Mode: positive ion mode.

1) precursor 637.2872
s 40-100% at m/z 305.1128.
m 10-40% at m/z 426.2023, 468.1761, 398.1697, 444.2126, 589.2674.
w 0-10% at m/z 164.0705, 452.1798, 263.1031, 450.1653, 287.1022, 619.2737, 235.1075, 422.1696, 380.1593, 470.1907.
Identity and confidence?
Tentative composition C32H45O13+. This scan alone may not settle the call. Some main peaks are unassigned, so the spectrum may be mixed. tR 5.4 min.

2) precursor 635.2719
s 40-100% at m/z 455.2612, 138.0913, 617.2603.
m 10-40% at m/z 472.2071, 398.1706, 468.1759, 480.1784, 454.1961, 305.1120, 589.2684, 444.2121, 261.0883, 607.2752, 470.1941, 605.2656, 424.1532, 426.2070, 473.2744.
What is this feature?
Likely formula C33H38N4O9 ([M+H]+, ion C33H39N4O9+). tR 5.4 min.
Assigned peaks: 617.2603 C33H37N4O8+; 472.2071 C24H30N3O7+; 468.1759 C24H26N3O7+; 454.1961 C21H30N2O9+•; 444.2121 C20H32N2O9+•; 426.2070 C28H28NO3+; 398.1706 C21H24N3O5+; 261.0883 C13H13N2O4+; 138.0913 C8H12NO+

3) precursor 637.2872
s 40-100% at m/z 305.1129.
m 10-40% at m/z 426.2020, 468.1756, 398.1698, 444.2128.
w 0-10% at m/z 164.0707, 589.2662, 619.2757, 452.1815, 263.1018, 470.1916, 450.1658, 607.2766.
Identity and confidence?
Tentative composition C32H45O13+. This scan alone may not settle the call. Some main peaks are unassigned, so the spectrum may be mixed. tR 5.4 min.

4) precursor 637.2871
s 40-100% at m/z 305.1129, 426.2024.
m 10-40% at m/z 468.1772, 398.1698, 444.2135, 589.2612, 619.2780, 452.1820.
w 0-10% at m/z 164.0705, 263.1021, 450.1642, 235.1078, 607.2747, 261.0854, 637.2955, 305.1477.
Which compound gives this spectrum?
Tentative composition C32H45O13+. This scan alone may not settle the call. Some main peaks are unassigned, so the spectrum may be mixed. tR 5.4 min.

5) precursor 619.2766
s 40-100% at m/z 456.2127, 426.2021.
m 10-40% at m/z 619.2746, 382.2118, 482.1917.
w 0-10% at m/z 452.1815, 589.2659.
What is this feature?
Tentative composition C33H39N4O8+. This scan alone may not settle the call. tR 5.4 min.
Assigned peaks: 619.2746 C33H39N4O8+ (precursor); 589.2659 C32H37N4O7+; 482.1917 C25H28N3O7+; 456.2127 C24H30N3O6+; 452.1815 C24H26N3O6+; 426.2021 C23H28N3O5+

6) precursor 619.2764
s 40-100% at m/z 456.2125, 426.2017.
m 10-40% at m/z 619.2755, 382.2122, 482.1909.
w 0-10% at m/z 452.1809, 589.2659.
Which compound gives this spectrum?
Tentative composition C33H39N4O8+. This scan alone may not settle the call. tR 5.4 min.
Assigned peaks: 619.2755 C33H39N4O8+ (precursor); 589.2659 C32H37N4O7+; 456.2125 C24H30N3O6+; 426.2017 C23H28N3O5+; 382.2122 C22H28N3O3+

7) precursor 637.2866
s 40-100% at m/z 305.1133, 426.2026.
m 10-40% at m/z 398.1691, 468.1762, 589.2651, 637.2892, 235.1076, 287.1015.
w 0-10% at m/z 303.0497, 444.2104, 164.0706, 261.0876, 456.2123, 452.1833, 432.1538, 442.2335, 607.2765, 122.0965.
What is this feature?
Tentative composition C32H45O13+. This scan alone may not settle the call. Some main peaks are unassigned, so the spectrum may be mixed. tR 5.4 min.

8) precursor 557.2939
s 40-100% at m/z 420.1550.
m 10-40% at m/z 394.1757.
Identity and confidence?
Tentative composition C26H46NaO11+. This scan alone may not settle the call. Some main peaks are unassigned, so the spectrum may be mixed. tR 5.4 min.

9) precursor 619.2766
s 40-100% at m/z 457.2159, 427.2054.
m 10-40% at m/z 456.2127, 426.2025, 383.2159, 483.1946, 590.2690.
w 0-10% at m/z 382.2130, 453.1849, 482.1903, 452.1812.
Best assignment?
Tentative composition C33H39N4O8+. This scan alone may not settle the call. tR 5.4 min.
Assigned peaks: 483.1946 C32H25N3O2+•; 457.2159 C31H27N3O+•; 456.2127 C24H30N3O6+; 452.1812 C24H26N3O6+; 426.2025 C23H28N3O5+; 382.2130 C22H28N3O3+

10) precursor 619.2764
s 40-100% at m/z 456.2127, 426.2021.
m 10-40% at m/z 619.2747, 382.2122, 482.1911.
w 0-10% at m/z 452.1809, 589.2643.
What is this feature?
Tentative composition C33H39N4O8+. This scan alone may not settle the call. tR 5.5 min.
Assigned peaks: 619.2747 C33H39N4O8+ (precursor); 456.2127 C24H30N3O6+; 452.1809 C24H26N3O6+; 426.2021 C23H28N3O5+; 382.2122 C22H28N3O3+

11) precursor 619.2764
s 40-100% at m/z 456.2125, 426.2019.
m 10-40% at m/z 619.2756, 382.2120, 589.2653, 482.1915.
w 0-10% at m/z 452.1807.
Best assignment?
Tentative composition C33H39N4O8+. This scan alone may not settle the call. tR 5.5 min.
Assigned peaks: 619.2756 C33H39N4O8+ (precursor); 589.2653 C32H37N4O7+; 482.1915 C25H28N3O7+; 456.2125 C24H30N3O6+; 426.2019 C23H28N3O5+; 382.2120 C22H28N3O3+

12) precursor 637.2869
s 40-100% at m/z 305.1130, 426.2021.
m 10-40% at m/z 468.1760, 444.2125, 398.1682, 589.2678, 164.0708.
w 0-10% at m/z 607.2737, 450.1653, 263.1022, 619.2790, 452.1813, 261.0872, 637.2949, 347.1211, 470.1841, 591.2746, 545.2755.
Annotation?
Tentative composition C32H45O13+. This scan alone may not settle the call. Some main peaks are unassigned, so the spectrum may be mixed. tR 5.5 min.

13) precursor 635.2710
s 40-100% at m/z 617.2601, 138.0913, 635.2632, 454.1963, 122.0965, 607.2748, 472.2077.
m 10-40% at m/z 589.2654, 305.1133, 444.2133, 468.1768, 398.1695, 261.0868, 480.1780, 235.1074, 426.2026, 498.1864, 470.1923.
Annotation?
Formula candidates: C33H39N4O9+ (score 0.44, explains 94%). Neutral losses: CH2O2 to 589.2654. Low-mass fragments fit 138.0913 C8H12NO+, 122.0965 C8H12N+. tR 5.5 min.

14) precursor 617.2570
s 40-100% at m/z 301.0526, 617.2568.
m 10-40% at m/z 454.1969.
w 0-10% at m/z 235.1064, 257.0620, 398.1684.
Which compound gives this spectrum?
Tentative composition C32H41O12+. This scan alone may not settle the call. tR 5.5 min.

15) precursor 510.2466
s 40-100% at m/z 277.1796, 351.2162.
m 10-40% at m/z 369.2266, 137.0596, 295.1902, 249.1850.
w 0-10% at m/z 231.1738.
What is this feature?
Formula candidates: C27H37NNaO7+ (score 0.09, explains 75%). tR 5.5 min.

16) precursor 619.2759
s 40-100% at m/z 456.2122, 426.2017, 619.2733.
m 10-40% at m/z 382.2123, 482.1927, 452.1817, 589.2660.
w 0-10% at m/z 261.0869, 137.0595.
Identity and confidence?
Neutral losses: CH2O to 589.2660. tR 5.5 min.

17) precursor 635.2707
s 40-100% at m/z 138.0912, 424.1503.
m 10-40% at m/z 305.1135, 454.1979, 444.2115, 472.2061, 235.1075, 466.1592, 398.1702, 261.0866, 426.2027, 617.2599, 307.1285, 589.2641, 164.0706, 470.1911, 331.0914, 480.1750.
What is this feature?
Likely formula C33H38N4O9 ([M+H]+, ion C33H39N4O9+). tR 5.5 min.
Assigned peaks: 617.2599 C33H37N4O8+; 454.1979 C24H28N3O6+; 444.2115 C20H32N2O9+•; 426.2027 C23H28N3O5+; 424.1503 C22H22N3O6+; 307.1285 C15H19N2O5+; 305.1135 C15H17N2O5+; 261.0866 C13H13N2O4+; 235.1075 C12H15N2O3+; 164.0706 C9H10NO2+; 138.0912 C8H12NO+

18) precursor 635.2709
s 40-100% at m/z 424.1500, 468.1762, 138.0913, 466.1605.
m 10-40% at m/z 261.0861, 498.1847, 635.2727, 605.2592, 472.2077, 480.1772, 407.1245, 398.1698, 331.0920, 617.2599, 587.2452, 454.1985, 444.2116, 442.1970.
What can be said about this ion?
Tentative composition C33H39N4O9+. This scan alone may not settle the call. tR 5.5 min.
Assigned peaks: 635.2727 C33H39N4O9+ (precursor); 617.2599 C33H37N4O8+; 480.1772 C25H26N3O7+; 472.2077 C24H30N3O7+; 468.1762 C24H26N3O7+; 466.1605 C24H24N3O7+; 454.1985 C24H28N3O6+; 444.2116 C20H32N2O9+•; 442.1970 C23H28N3O6+; 424.1500 C22H22N3O6+; 407.1245 C22H19N2O6+; 398.1698 C18H26N2O8+•; 331.0920 C16H15N2O6+; 138.0913 C8H12NO+

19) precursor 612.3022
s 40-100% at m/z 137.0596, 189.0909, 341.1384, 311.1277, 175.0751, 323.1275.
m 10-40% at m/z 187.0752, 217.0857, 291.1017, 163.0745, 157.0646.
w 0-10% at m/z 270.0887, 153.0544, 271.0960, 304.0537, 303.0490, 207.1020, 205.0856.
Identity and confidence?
Likely formula C30H42O12 ([M+NH4]+, ion C30H46NO12+). tR 5.5 min.
Possible structures for C30H42O12 [M+NH4]+ (probability): CCCCOC(c1ccc(O)c(OC)c1)C1COC(c2ccc(O)c(OC)c2)C1COC1OC(CO)C(O)C(O)C1O, p=0.34; CCCCOC(c1ccc(O)c(OC)c1)C1COC(c2ccc(OC3OC(CO)C(O)C(O)C3O)c(OC)c2)C1CO (in silico), p=0.05; other, p=0.61
Assigned peaks: 323.1275 C20H19O4+; 311.1277 C19H19O4+; 291.1017 C19H15O3+; 271.0960 C16H15O4+; 217.0857 C13H13O3+; 207.1020 C12H15O3+; 205.0856 C12H13O3+; 189.0909 C12H13O2+; 187.0752 C12H11O2+; 175.0751 C11H11O2+; 157.0646 C11H9O+; 153.0544 C8H9O3+; 137.0596 C8H9O2+

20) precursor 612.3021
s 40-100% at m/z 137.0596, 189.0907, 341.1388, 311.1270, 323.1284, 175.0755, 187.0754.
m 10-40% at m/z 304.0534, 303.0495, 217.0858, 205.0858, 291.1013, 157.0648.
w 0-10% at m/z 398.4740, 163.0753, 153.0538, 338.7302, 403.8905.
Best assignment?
Likely formula C30H42O12 ([M+NH4]+, ion C30H46NO12+). tR 5.5 min.
Possible structures for C30H42O12 [M+NH4]+ (probability): CCCCOC(c1ccc(O)c(OC)c1)C1COC(c2ccc(O)c(OC)c2)C1COC1OC(CO)C(O)C(O)C1O, p=0.34; CCCCOC(c1ccc(O)c(OC)c1)C1COC(c2ccc(OC3OC(CO)C(O)C(O)C3O)c(OC)c2)C1CO (in silico), p=0.05; other, p=0.61
Assigned peaks: 323.1284 C20H19O4+; 303.0495 C15H11O7+; 291.1013 C19H15O3+; 217.0858 C13H13O3+; 205.0858 C12H13O3+; 189.0907 C12H13O2+; 187.0754 C12H11O2+; 175.0755 C11H11O2+; 163.0753 C10H11O2+; 157.0648 C11H9O+; 153.0538 C8H9O3+; 137.0596 C8H9O2+

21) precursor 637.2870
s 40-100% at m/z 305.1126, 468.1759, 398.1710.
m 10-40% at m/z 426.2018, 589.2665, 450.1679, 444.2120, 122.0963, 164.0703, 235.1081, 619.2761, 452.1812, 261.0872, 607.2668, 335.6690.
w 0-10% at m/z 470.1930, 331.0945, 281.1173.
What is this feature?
Tentative composition C33H41N4O9+. Another ion of the same compound would help confirm this. tR 5.5 min.
Assigned peaks: 619.2761 C33H39N4O8+; 589.2665 C32H37N4O7+; 470.1930 C24H28N3O7+; 468.1759 C24H26N3O7+; 452.1812 C24H26N3O6+; 444.2120 C20H32N2O9+•; 426.2018 C23H28N3O5+; 398.1710 C21H24N3O5+; 281.1173 C18H17O3+; 261.0872 C13H13N2O4+; 235.1081 C12H15N2O3+; 164.0703 C9H10NO2+; 122.0963 C8H12N+

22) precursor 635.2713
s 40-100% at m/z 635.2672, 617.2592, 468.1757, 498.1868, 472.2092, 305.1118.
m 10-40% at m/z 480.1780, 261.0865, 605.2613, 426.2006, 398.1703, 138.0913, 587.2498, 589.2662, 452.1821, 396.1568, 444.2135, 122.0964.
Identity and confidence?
Neutral losses: CH2O to 605.2613, CH2O2 to 589.2662. Low-mass fragments fit 138.0913 C8H12NO+, 122.0964 C8H12N+. tR 5.6 min.

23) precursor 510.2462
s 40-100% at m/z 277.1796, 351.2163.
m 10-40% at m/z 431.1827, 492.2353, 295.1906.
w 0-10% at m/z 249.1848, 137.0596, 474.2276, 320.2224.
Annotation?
Formula candidates: C27H37NNaO7+ (score 0.88, explains 75%). If right, neutral C27H37NO7, [M+Na]+. Assuming C27H37NNaO7+: main product ions: 492.2353 C27H35NNaO6+, 351.2163 C20H31O5+, 320.2224 C19H30NO3+, 295.1906 C17H27O4+, 277.1796 C17H25O3+, 249.1848 C16H25O2+, 137.0596 C8H9O2+. tR 5.6 min.

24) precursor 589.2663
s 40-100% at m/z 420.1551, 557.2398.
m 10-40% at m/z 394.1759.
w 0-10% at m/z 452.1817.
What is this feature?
Likely formula C32H36N4O7 ([M+H]+, ion C32H37N4O7+). This scan alone may not settle the call. tR 5.6 min.
Assigned peaks: 557.2398 C31H33N4O6+; 452.1817 C24H26N3O6+; 420.1551 C23H22N3O5+; 394.1759 C22H24N3O4+

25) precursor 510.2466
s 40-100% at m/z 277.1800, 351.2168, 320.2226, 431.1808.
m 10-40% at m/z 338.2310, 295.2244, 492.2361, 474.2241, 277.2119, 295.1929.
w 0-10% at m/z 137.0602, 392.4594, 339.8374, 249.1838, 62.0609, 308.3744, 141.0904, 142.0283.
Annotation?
Neutral losses: H2O to 492.2361. Low-mass fragments fit 137.0602 C8H9O2+. tR 5.6 min.

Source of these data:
Source: Ginkgo biloba
Instrument: Orbitrap Fusion
Material: leaf
Setting: botanical garden, adult live plants
Project: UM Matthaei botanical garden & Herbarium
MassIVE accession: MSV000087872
